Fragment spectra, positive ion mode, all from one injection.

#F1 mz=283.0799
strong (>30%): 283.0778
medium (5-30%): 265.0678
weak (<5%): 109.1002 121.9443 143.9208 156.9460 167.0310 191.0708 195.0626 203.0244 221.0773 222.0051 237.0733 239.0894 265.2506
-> Precursor loses H2O to 265.0678, CO2 to 239.0894, CH2O2 to 237.0733. Retention 1.8 min.

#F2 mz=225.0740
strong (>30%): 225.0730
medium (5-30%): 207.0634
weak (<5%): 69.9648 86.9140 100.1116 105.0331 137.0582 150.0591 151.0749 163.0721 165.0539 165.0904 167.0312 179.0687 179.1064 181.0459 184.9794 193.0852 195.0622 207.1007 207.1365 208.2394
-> Precursor loses H2O to 207.0634, CH2O to 195.0622, CH2O2 to 179.0687. Low-mass fragments fit 151.0749 C9H11O2+. Retention 1.5 min.

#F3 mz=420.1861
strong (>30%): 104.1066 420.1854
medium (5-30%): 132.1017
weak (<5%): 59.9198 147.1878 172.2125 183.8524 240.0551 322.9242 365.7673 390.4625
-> Low-mass fragments fit 132.1017 C6H14NO2+, 104.1066 C5H14NO+. Candidate ion formulas, none certain: C18H30NO10+ (score 0.16, explains 37%). Retention 0.7 min.

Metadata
Source given for the study: environmental samples
Instrument: LTQ Orbitrap Elite
Latitude and longitude as deposited: 32.63 N, 117.14 W
Material: aerosol
Setting: coastal air
Method: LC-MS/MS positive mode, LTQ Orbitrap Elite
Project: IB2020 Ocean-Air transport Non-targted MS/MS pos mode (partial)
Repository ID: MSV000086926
